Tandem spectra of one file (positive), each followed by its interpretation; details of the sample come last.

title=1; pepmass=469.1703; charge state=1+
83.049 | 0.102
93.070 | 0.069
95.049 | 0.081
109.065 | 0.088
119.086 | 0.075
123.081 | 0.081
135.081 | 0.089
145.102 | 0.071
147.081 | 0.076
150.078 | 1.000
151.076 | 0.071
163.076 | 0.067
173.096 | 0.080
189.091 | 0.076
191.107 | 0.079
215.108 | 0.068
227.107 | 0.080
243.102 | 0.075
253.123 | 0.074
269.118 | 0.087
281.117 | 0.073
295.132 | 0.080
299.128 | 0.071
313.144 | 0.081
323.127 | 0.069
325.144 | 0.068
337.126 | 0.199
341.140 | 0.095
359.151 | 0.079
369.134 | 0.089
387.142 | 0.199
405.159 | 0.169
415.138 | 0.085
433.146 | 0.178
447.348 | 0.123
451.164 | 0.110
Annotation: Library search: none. Formula: undetermined. Small ions: 150.078 C6H8N5+, 135.081 C9H11O+, 123.081 C8H11O+, 119.086 C9H11+, 109.065 C7H9O+, 95.049 C6H7O+, 93.070 C7H9+, 83.049 C5H7O+. Observed at 4.6 min.

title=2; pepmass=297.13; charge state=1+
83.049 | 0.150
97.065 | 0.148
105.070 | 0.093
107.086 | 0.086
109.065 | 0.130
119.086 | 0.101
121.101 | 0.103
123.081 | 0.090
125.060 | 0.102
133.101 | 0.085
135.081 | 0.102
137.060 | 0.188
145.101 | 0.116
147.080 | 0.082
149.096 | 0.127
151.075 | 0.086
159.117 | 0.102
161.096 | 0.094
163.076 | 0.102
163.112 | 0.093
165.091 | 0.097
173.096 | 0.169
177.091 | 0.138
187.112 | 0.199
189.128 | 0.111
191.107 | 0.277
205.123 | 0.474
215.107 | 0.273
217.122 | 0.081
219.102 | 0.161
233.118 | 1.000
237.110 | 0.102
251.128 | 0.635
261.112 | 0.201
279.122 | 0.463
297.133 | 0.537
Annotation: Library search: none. Formula: undetermined. Small ions: 159.117 C12H15+, 135.081 C9H11O+, 125.060 C7H9O2+, 123.081 C8H11O+, 121.101 C9H13+, 119.086 C9H11+, 109.065 C7H9O+, 107.086 C8H11+, 105.070 C8H9+, 97.065 C6H9O+, 83.049 C5H7O+. Observed at 4.6 min.

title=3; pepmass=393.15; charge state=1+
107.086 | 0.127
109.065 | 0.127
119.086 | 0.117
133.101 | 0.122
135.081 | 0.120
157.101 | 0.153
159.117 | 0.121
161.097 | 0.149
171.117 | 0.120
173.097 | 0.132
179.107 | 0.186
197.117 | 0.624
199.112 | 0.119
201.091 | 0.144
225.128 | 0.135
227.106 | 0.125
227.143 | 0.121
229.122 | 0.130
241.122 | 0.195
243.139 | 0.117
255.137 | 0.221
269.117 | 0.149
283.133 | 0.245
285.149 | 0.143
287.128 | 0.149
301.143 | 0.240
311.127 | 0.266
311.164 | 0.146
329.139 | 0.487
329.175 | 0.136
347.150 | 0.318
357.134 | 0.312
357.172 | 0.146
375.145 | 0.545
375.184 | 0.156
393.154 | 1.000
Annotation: Reads as calcium adduct ion (CaC15H31NO6S+). Observed at 4.9 min.

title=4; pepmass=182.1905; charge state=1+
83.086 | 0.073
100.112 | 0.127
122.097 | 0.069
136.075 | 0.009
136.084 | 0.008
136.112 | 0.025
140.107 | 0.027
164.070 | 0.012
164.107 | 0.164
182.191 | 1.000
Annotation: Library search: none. Formula: undetermined. Small ions: 100.112 C6H14N+, 83.086 C6H11+. Observed at 4.7 min.

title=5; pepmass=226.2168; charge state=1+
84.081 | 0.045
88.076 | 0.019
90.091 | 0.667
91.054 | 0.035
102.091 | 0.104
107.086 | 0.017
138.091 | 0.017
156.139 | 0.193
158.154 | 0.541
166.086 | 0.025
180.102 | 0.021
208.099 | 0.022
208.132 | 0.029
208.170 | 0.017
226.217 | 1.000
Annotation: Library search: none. Formula: undetermined. Small ions: 158.154 C9H20NO+, 156.139 C9H18NO+, 102.091 C5H12NO+, 90.091 C4H12NO+, 84.081 C5H10N+. Observed at 4.8 min.

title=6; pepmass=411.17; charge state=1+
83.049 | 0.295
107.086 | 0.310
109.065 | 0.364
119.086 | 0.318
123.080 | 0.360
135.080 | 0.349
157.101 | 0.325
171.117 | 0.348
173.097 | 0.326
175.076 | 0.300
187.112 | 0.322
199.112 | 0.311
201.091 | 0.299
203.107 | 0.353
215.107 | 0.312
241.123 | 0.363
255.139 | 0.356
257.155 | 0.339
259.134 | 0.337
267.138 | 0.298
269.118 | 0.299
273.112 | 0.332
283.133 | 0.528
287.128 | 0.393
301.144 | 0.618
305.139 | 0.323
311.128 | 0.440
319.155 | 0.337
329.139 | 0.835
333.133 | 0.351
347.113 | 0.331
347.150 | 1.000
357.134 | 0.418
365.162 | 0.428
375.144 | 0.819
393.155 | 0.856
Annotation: Reads as calcium adduct ion (CaC16H34NO6Cl+). A better scan would help confirm this. Observed at 4.8 min.

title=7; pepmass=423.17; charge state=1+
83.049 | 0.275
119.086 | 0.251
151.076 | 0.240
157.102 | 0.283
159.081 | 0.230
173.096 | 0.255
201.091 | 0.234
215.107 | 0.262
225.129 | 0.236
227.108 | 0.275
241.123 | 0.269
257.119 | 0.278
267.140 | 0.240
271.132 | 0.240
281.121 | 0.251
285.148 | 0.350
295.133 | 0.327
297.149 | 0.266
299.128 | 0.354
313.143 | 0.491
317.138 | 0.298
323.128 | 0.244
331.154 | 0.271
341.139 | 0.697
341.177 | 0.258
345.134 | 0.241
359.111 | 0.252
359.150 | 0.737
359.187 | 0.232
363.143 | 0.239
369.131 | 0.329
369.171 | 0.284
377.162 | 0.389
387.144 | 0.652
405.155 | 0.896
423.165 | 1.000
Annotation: Likely metal adduct ion. Observed at 4.8 min.

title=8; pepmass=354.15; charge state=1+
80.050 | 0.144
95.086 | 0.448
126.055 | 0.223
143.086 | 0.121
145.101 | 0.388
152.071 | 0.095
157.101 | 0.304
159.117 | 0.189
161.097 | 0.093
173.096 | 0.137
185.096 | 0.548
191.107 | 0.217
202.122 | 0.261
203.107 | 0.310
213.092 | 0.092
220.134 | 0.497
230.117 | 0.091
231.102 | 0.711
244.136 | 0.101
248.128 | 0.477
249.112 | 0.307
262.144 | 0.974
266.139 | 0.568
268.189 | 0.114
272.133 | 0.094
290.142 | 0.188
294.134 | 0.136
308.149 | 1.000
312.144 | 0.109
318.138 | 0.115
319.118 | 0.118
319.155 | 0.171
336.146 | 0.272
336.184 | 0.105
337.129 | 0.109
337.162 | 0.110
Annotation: Reads as calcium adduct ion (CaC12H30N2O5S+). Observed at 4.8 min.

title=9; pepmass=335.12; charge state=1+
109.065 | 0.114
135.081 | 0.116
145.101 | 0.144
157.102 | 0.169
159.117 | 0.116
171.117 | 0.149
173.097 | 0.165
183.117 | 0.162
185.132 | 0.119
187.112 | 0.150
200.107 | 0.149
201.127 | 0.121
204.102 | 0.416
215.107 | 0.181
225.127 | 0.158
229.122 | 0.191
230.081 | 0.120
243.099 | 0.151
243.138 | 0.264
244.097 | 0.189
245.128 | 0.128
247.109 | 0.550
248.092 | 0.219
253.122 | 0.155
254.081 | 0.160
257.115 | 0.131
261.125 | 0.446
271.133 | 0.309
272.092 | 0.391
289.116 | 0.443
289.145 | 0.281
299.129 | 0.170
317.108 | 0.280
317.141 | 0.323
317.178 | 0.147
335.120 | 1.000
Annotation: Reads as calcium adduct ion (CaC16H24N2OCl+). Observed at 4.7 min.

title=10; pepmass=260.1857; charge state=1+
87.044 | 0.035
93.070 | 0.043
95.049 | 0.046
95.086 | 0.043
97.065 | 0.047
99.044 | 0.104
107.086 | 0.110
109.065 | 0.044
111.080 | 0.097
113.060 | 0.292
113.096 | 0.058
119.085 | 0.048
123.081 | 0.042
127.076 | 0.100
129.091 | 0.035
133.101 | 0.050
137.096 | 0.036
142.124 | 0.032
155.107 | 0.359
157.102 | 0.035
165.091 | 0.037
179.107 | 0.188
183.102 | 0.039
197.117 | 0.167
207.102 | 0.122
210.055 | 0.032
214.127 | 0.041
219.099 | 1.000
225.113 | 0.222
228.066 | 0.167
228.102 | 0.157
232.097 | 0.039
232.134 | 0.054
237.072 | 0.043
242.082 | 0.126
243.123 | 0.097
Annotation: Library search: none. Formula: undetermined. Small ions: 155.107 C9H15O2+, 127.076 C7H11O2+, 113.096 C7H13O+, 113.060 C6H9O2+, 111.080 C7H11O+, 99.044 C5H7O2+. Observed at 4.9 min.

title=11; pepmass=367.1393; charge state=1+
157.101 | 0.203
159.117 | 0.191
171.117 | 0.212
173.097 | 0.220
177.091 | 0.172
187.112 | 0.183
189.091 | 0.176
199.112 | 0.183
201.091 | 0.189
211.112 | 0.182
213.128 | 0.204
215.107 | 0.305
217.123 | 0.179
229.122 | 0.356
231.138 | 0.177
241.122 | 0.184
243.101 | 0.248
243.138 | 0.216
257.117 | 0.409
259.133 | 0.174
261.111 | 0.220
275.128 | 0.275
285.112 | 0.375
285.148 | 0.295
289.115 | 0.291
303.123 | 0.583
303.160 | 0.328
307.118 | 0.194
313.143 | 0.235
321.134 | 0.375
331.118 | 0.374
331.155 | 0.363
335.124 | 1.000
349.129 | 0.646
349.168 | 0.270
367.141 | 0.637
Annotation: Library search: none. Formula: undetermined. Small ions: 171.117 C13H15+, 159.117 C12H15+. Observed at 4.5 min.

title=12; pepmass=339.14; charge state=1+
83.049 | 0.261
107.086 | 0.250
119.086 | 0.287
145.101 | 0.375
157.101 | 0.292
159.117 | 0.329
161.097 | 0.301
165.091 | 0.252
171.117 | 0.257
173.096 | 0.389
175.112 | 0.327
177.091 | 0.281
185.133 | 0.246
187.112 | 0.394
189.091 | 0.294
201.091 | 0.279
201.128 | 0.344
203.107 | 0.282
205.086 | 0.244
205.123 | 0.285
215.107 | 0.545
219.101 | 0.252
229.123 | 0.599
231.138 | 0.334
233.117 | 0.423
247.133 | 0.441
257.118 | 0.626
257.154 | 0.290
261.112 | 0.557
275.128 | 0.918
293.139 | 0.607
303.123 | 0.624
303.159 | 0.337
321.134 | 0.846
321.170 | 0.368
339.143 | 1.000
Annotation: Reads as calcium adduct ion (CaC17H28O2Cl+). Observed at 4.8 min.

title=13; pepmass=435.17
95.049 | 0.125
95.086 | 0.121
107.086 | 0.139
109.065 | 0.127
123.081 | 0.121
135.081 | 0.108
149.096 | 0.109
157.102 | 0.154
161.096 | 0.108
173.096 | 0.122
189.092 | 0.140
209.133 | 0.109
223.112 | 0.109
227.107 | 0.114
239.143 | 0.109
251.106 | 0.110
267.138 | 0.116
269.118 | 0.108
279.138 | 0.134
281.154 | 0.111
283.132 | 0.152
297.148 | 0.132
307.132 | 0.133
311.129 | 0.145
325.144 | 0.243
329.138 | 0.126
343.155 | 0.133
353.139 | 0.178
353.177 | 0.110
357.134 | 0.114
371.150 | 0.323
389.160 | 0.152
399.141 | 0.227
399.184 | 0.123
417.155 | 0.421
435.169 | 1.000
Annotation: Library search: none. Formula: undetermined. Small ions: 149.096 C10H13O+, 135.081 C9H11O+, 123.081 C8H11O+, 109.065 C7H9O+, 107.086 C8H11+, 95.086 C7H11+, 95.049 C6H7O+. Observed at 4.8 min.

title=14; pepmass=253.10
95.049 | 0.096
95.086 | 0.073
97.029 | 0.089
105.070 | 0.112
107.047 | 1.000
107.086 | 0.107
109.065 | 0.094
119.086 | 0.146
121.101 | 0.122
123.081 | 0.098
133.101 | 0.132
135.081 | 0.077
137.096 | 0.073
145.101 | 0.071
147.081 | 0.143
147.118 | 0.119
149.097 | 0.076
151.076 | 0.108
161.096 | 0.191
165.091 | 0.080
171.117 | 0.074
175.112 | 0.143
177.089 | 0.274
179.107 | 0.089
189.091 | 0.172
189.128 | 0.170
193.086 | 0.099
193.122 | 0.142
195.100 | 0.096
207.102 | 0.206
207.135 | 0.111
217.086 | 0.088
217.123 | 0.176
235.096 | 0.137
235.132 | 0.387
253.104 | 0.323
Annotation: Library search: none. Formula: undetermined. Small ions: 171.117 C13H15+, 151.076 C9H11O2+, 149.097 C10H13O+, 147.118 C11H15+, 137.096 C9H13O+, 135.081 C9H11O+, 123.081 C8H11O+, 121.101 C9H13+, 119.086 C9H11+, 109.065 C7H9O+, 107.086 C8H11+, 105.070 C8H9+, 97.029 C5H5O2+, 95.086 C7H11+, 95.049 C6H7O+. Observed at 4.7 min.

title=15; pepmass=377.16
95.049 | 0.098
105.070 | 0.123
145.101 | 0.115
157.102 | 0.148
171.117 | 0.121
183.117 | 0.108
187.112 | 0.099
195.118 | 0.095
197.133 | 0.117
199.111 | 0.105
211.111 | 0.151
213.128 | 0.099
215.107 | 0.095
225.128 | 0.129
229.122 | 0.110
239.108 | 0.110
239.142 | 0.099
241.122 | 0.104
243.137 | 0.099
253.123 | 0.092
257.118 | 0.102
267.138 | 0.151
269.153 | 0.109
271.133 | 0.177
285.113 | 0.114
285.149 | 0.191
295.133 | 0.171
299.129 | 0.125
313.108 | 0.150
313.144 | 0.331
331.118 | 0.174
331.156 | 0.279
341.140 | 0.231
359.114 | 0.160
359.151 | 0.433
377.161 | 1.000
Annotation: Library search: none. Formula: undetermined. Small ions: 171.117 C13H15+, 105.070 C8H9+, 95.049 C6H7O+. Observed at 4.7 min.

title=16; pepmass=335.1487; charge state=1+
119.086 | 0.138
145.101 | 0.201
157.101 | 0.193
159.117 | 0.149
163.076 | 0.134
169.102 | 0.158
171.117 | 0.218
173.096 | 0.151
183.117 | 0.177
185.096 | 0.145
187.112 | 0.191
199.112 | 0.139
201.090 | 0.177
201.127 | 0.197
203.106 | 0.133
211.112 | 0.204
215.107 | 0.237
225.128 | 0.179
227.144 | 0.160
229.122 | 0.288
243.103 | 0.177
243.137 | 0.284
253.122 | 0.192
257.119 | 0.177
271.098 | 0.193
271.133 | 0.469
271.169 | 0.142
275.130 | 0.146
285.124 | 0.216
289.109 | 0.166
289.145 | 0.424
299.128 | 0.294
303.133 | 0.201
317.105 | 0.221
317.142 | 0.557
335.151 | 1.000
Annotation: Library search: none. Formula: undetermined. Small ions: 171.117 C13H15+, 169.102 C13H13+, 159.117 C12H15+, 119.086 C9H11+. Observed at 4.6 min.

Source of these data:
Source given for the study: environmental samples
Instrument: Q Exactive
Study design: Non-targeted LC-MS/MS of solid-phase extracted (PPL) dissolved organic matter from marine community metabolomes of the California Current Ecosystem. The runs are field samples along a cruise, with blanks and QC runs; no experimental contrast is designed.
This injection: latitude and longitude as deposited: 34.85 N, 121.52 W; method: C18 reverse phase, positive ESI, Q Exactive; extract: PPL solid-phase extraction, methanol elution; material: seawater dissolved organic matter
Title: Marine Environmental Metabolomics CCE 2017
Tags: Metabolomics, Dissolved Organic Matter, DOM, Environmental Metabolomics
